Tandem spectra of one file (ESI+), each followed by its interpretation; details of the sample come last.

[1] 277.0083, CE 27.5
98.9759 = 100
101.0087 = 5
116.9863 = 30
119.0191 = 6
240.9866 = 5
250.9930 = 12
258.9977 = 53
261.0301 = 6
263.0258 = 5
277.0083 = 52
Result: Probably not a sample metabolite as such: calcium adduct ion, CaC4H13O11+.

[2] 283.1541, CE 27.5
55.0551 = 75 C4H7+
57.0344 = 59 C3H5O+
67.0551 = 45 C5H7+
79.0550 = 66 C6H7+
81.0706 = 60 C6H9+
93.0705 = 81 C7H9+ (C8H14O5 lost)
135.1169 = 48 C10H15+ (C5H8O5 lost)
145.1013 = 52 C11H13+ (C4H10O5 lost)
163.1118 = 100 C11H15O+ (C4H8O4 lost)
283.1539 = 90 precursor
Result: Likely formula C15H22O5 ([M+H]+, ion C15H23O5+).

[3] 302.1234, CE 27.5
67.0551 = 32 C5H7+
69.0343 = 16 C4H5O+
70.0660 = 16 C4H8N+
85.0291 = 45 C4H5O2+
95.0497 = 50 C6H7O+
97.0290 = 37 C5H5O2+
112.0761 = 47 C6H10NO+ (C7H10O6 lost)
140.0707 = 100 C7H10NO2+ (C6H10O5 lost)
182.0814 = 59 C9H12NO3+ (C4H8O4 lost)
206.0812 = 12 C11H12NO3+ (C2H8O4 lost)
Result: Likely formula C13H19NO7 ([M+H]+, ion C13H20NO7+).
Structure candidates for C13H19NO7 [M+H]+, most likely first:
39% CCC1=C(C)C(=O)N(C2OC(CO)C(O)C(O)C2O)C1=O
61% other

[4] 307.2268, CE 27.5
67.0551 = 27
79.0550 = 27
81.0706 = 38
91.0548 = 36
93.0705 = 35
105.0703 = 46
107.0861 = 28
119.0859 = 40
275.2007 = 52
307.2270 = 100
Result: Neutral losses: CH4O to 275.2007. Low-mass fragments fit 119.0859 C9H11+, 107.0861 C8H11+, 105.0703 C8H9+, 93.0705 C7H9+, 91.0548 C7H7+. Commonly read as 91.0548 (benzyl or tropylium), though other structures fit. No formula scored well. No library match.

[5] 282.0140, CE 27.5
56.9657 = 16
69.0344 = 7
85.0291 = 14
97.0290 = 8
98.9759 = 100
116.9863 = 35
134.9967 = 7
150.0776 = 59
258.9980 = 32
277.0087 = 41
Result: Probably not a sample metabolite as such: calcium adduct ion, CaC6H12NO9+.

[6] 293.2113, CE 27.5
57.0708 = 40 C4H9+
67.0551 = 46 C5H7+
79.0550 = 53 C6H7+
91.0549 = 37 C7H7+
93.0705 = 39 C7H9+
105.0703 = 36 C8H9+ (C10H20O3 lost)
107.0860 = 81 C8H11+ (C10H18O3 lost)
209.1173 = 53 C12H17O3+ (C6H12 lost)
237.1123 = 99
275.2008 = 100 C18H27O2+ (H2O lost)
Result: Likely the lipid FA 18:4;O (C18H28O3, [M+H]+).

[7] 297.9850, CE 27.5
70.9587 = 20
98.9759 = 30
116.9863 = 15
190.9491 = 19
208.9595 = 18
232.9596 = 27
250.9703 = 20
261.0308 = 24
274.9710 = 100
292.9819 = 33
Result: Reads as inorganic or metal-containing ion.

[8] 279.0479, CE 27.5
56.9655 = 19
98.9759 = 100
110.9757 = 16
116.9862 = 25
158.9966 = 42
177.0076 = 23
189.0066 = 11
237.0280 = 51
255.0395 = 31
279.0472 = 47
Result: Probably not a sample metabolite as such: calcium adduct ion, CaC5H16N2O7Na+.

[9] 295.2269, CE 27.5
55.0552 = 37 C4H7+
67.0551 = 75 C5H7+
69.0707 = 51 C5H9+
79.0549 = 48 C6H7+
81.0342 = 92 C5H5O+
81.0706 = 75 C6H9+
93.0705 = 44 C7H9+
95.0498 = 47 C6H7O+
151.1120 = 63 C10H15O+ (C8H16O2 lost)
277.2164 = 100 C18H29O2+ (H2O lost)
Result: Tentatively the lipid FA 18:3;O (C18H30O3, [M+H]+).

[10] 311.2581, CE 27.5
55.0552 = 70 C4H7+
57.0344 = 25 C3H5O+
57.0708 = 29 C4H9+
69.0707 = 76 C5H9+
71.0864 = 18 C5H11+
81.0706 = 14 C6H9+
83.0863 = 63 C6H11+
97.1018 = 45 C7H13+
111.1174 = 15 C8H15+
311.2582 = 100 precursor
Result: Tentatively the lipid MG 16:1 (C19H36O4, [M+H-H2O]+).

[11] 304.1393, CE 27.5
56.9658 = 8
69.0344 = 7 C4H5O+
79.0549 = 6 C6H7+
85.0292 = 11 C4H5O2+
96.0815 = 8 C6H10N+
98.9760 = 8
124.0760 = 100 C7H10NO+ (C6H12O6 lost)
137.0237 = 10 C7H5O3+ (C6H17NO4 lost)
142.0866 = 17 C7H12NO2+ (C6H10O5 lost)
193.0440 = 12
Result: Likely formula C13H21NO7 ([M+H]+, ion C13H22NO7+).

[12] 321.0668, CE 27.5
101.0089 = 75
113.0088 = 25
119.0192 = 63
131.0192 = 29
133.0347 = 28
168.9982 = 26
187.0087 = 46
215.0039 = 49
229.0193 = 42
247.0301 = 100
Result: No formula scored well. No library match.

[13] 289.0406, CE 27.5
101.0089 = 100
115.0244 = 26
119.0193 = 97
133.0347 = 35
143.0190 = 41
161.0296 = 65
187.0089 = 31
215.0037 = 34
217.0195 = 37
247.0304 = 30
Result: Neutral losses: C2H2O to 247.0304. No formula scored well. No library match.

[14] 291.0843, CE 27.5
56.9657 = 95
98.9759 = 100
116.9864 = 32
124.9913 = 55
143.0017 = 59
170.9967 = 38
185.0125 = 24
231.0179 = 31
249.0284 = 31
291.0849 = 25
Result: Probably not a sample metabolite as such: calcium adduct ion, CaC7H20N2O6Na+.

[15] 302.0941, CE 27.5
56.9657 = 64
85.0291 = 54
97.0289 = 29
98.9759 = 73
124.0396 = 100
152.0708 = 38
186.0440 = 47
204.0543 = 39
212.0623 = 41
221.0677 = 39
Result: Low-mass fragments fit 124.0396 C6H6NO2+, 97.0289 C5H5O2+, 85.0291 C4H5O2+. No formula scored well. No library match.

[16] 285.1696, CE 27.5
57.0344 = 26 C3H5O+
81.0342 = 100 C5H5O+
81.0706 = 27 C6H9+
83.0862 = 27 C6H11+
85.0291 = 35 C4H5O2+
91.0549 = 24 C7H7+ (C8H18O5 lost)
95.0496 = 30 C6H7O+ (C9H18O4 lost)
193.1225 = 67 C12H17O2+ (C3H8O3 lost)
211.1327 = 30 C12H19O3+ (C3H6O2 lost)
285.1688 = 25 precursor
Result: Likely formula C15H24O5 ([M+H]+, ion C15H25O5+). Likely class: Fatty Acyls.
Structure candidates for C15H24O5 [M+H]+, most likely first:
11% O=C(CCCCCCCc1ccco1)OCC(O)CO (in silico)
10% CCC=CCC1C(=O)CCC1CC(=O)OCC(O)CO
79% other

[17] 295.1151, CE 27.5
150.0776 = 100 C6H8N5+ (C5H7NO4 lost)
Result: Likely formula C11H14N6O4 ([M+H]+, ion C11H15N6O4+). Likely class: Purine nucleosides.
Structure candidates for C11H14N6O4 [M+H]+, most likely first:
27% CNc1ncnc2c1ncn2C1OC(C(N)=O)C(O)C1O
3% CNc1ncnc2c1ncn2C1OC(CN=O)C(O)C1O (in silico)
70% other

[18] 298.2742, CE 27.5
55.0551 = 16 C4H7+
67.0551 = 20 C5H7+
69.0707 = 15 C5H9+
79.0549 = 15 C6H7+
81.0705 = 17 C6H9+
82.0659 = 9 C5H8N+
93.0704 = 9 C7H9+
95.0861 = 13 C7H11+
250.2531 = 9 C17H32N+ (CH4O2 lost)
280.2636 = 100 C18H34NO+ (H2O lost)
Result: Tentatively the lipid SPB 18:2;O2 (C18H35NO2, [M+H]+).

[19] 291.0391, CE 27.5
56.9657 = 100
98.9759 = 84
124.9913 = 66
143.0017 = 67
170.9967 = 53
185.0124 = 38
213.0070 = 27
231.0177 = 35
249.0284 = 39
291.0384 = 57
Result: Probably not a sample metabolite as such: calcium adduct ion, CaC9H15O8+.

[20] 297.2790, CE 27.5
55.0552 = 18 C4H7+
69.0707 = 100 C5H9+
81.0706 = 22 C6H9+
83.0862 = 19 C6H11+
93.0706 = 12 C7H9+
95.0862 = 24 C7H11+
107.0861 = 11 C8H11+ (C11H26O2 lost)
109.1016 = 14 C8H13+ (C11H24O2 lost)
111.1173 = 15 C8H15+ (C11H22O2 lost)
297.2793 = 34 precursor
Result: Likely formula C19H36O2 ([M+H]+, ion C19H37O2+).

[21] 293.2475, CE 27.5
55.0551 = 12 C4H7+
67.0551 = 90 C5H7+
69.0707 = 11 C5H9+
79.0549 = 11 C6H7+
81.0706 = 100 C6H9+
93.0704 = 14 C7H9+
95.0861 = 71 C7H11+ (C12H22O2 lost)
109.1016 = 44 C8H13+ (C11H20O2 lost)
123.1171 = 29 C9H15+ (C10H18O2 lost)
293.2481 = 29 precursor
Result: Tentatively the lipid FA 18:3 methyl ester (C19H32O2, [M+H]+).

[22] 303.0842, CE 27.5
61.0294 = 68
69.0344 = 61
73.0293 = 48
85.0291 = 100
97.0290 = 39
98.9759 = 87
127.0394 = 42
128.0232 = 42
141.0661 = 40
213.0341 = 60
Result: Low-mass fragments fit 141.0661 C6H9N2O2+, 127.0394 C6H7O3+, 97.0290 C5H5O2+. No formula scored well. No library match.

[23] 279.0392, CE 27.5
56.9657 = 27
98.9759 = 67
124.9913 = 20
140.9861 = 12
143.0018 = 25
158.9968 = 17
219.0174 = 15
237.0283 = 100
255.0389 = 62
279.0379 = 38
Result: Probably not a sample metabolite as such: calcium adduct ion, CaC8H15O8+.

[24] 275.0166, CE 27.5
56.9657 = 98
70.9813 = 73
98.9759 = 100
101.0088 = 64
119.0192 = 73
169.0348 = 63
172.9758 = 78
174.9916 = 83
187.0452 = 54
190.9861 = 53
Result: Probably not a sample metabolite as such: calcium adduct ion, CaC4H13NO10+.

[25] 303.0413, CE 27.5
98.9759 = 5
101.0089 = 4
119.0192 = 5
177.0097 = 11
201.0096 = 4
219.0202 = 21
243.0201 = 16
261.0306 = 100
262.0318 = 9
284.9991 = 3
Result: Neutral losses: C2H2O to 261.0306, C2H4O2 to 243.0201. Candidate ion formulas, none certain: C12H12N2NaO4S+ (score 0.13, explains 68%). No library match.

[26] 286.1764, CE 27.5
70.0660 = 20 C4H8N+
95.0610 = 17 C5H7N2+ (C8H17NO4 lost)
110.0717 = 100 C5H8N3+ (C8H16O4 lost)
112.0761 = 18
124.0397 = 35 C6H6NO2+ (C7H18N2O2 lost)
156.0771 = 14 C6H10N3O2+ (C7H14O2 lost)
163.1232 = 56 C10H15N2+ (C3H9NO4 lost)
208.1447 = 12 C11H18N3O+ (C2H6O3 lost)
254.1504 = 23 C12H20N3O3+ (CH4O lost)
286.1765 = 67 precursor
Result: Likely formula C13H23N3O4 ([M+H]+, ion C13H24N3O4+).

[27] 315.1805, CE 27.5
69.0344 = 14 C4H5O+
71.0500 = 17 C4H7O+
85.0291 = 18 C4H5O2+
105.0705 = 19 C8H9+
107.0859 = 12 C8H11+
119.0859 = 19 C9H11+ (C7H16O6 lost)
131.0859 = 12 C10H11+ (C6H16O6 lost)
147.0806 = 12 C10H11O+ (C6H16O5 lost)
153.0185 = 100 C7H5O4+ (C9H22O2 lost)
165.1275 = 12 C11H17O+ (C5H10O5 lost)
Result: Likely formula C16H26O6 ([M+H]+, ion C16H27O6+).
Structure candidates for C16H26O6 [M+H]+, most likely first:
8% Carveol glucoside, C=C(C)C1CC=C(C)C(OC2OC(CO)C(O)C(O)C2O)C1
6% Perilloside A, C=C(C)C1CC=C(COC2OC(CO)C(O)C(O)C2O)CC1
86% other

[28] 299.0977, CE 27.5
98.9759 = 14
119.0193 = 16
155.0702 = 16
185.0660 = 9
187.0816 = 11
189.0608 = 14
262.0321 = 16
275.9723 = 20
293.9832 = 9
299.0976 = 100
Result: No formula scored well. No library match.

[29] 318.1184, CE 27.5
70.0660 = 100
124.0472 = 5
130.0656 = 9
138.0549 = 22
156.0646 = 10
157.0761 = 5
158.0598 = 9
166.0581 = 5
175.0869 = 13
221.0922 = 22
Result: Neutral losses: C6H12O6 to 138.0549. Low-mass fragments fit 157.0761 C10H9N2+, 138.0549 C7H8NO2+. No formula scored well. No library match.

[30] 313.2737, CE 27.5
57.0344 = 21 C3H5O+
57.0708 = 65 C4H9+
67.0551 = 13 C5H7+
69.0707 = 12 C5H9+
71.0863 = 40 C5H11+
81.0706 = 16 C6H9+
83.0862 = 13 C6H11+
85.1019 = 20 C6H13+
95.0861 = 25 C7H11+
313.2738 = 100 precursor
Result: Likely the lipid MG 16:0 (C19H38O4, [M+H-H2O]+).

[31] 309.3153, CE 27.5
55.0551 = 55 C4H7+
57.0708 = 40 C4H9+
67.0550 = 42 C5H7+
69.0708 = 97 C5H9+
81.0706 = 94 C6H9+
83.0863 = 51 C6H11+
95.0862 = 100 C7H11+
97.1017 = 52 C7H13+
109.1015 = 54 C8H13+
111.1174 = 38 C8H15+ (C13H26O lost)
Result: Tentatively the lipid FOH 21:2 (C21H40O, [M+H]+).

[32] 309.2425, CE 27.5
67.0551 = 53 C5H7+
71.0863 = 56 C5H11+
79.0550 = 48 C6H7+
81.0706 = 63 C6H9+
93.0705 = 66 C7H9+
95.0861 = 41 C7H11+
99.0810 = 45 C6H11O+
135.1170 = 46 C10H15+ (C9H18O3 lost)
179.1432 = 100 C12H19O+ (C7H14O2 lost)
277.2162 = 47 C18H29O2+ (CH4O lost)
Result: Tentatively the lipid FA 18:3;O methyl ester (C19H32O3, [M+H]+).

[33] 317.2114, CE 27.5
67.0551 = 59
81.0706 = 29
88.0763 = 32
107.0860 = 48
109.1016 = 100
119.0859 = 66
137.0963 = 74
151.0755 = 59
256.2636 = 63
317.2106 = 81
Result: Low-mass fragments fit 137.0963 C9H13O+, 119.0859 C9H11+, 109.1016 C8H13+, 107.0860 C8H11+, 88.0763 C4H10NO+, 81.0706 C6H9+. No formula scored well. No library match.

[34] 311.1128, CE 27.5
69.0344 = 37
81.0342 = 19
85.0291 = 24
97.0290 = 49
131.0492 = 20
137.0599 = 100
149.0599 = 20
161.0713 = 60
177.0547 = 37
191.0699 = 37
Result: Neutral losses: C6H10O5 to 149.0599, C6H12O6 to 131.0492. Low-mass fragments fit 97.0290 C5H5O2+, 85.0291 C4H5O2+, 81.0342 C5H5O+. No formula scored well. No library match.

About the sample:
Species named by the depositors: Rosa multiflora
Instrument: Q Exactive
Study: Reference metabolome of Rosa multiflora, several tissues, redundant spectra removed
